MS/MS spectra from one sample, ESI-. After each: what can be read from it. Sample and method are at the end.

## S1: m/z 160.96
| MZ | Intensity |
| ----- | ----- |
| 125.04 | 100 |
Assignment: The ion is C6H3Cl2O-. May be an in-source fragment. Retention time: 52.8 min. Collision energy 35.

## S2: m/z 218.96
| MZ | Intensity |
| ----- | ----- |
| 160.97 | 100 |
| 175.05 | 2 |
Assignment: Best ion formula, uncertain: C8H5Cl2O3-. Retention time: 52.8 min. Collision energy 35.

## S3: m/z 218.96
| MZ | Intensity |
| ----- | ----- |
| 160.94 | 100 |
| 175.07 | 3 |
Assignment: Best ion formula, uncertain: C8H5Cl2O3-. A better scan would help confirm this. Retention time: 52.7 min. Collision energy 35.

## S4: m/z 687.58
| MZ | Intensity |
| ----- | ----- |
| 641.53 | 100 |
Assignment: Likely inorganic or metal-containing ion. A better scan would help confirm this. Retention time: 52.6 min. Collision energy 35.

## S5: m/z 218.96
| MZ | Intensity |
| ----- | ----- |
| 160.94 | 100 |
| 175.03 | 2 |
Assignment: Best ion formula, uncertain: C8H5Cl2O3-. Retention time: 52.6 min. Collision energy 35.

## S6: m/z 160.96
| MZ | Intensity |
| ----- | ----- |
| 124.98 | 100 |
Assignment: Best ion formula, uncertain: C6H3Cl2O-. May be an in-source fragment. Retention time: 52.7 min. Collision energy 35.

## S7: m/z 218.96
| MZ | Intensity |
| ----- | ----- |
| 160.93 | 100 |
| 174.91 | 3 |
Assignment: The ion is C8H5Cl2O3-. A better scan would help confirm this. Retention time: 52.6 min. Collision energy 35.

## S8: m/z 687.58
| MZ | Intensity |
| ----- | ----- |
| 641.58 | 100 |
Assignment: Likely inorganic or metal-containing ion. A better scan would help confirm this. Retention time: 52.7 min. Collision energy 35.

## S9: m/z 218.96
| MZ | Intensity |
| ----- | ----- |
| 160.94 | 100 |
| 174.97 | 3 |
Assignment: Best ion formula, uncertain: C8H5Cl2O3-. A better scan would help confirm this. Retention time: 52.8 min. Collision energy 35.

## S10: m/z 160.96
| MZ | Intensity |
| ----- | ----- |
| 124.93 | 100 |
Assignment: The ion is C6H3Cl2O-. May be an in-source fragment. Retention time: 52.6 min. Collision energy 35.

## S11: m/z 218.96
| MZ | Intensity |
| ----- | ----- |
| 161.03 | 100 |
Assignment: Best ion formula, uncertain: C8H5Cl2O3-. A better scan would help confirm this. Retention time: 52.7 min. Collision energy 35.

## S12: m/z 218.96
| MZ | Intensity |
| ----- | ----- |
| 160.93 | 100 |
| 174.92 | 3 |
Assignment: Best ion formula, uncertain: C8H5Cl2O3-. A better scan would help confirm this. Retention time: 52.7 min. Collision energy 35.

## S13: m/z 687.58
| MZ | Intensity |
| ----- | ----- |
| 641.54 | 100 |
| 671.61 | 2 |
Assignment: Likely inorganic or metal-containing ion. A better scan would help confirm this. Retention time: 52.6 min. Collision energy 35.

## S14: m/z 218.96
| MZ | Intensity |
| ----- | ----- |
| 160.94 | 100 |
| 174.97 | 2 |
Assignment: Best ion formula, uncertain: C8H5Cl2O3-. A better scan would help confirm this. Retention time: 52.8 min. Collision energy 35.

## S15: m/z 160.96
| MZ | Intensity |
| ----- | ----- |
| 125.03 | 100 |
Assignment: The ion is C6H3Cl2O-. May be an in-source fragment. Retention time: 52.6 min. Collision energy 35.

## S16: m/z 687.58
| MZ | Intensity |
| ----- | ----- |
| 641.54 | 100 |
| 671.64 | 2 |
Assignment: Likely inorganic or metal-containing ion. A better scan would help confirm this. Retention time: 52.7 min. Collision energy 35.

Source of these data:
Listed for the study as a whole: Jatropha curcas, blank sample
Acquired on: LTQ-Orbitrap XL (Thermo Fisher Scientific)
Sample: organism: Jatropha curcas; tissue: fruit; dev stage: stage 4
Study: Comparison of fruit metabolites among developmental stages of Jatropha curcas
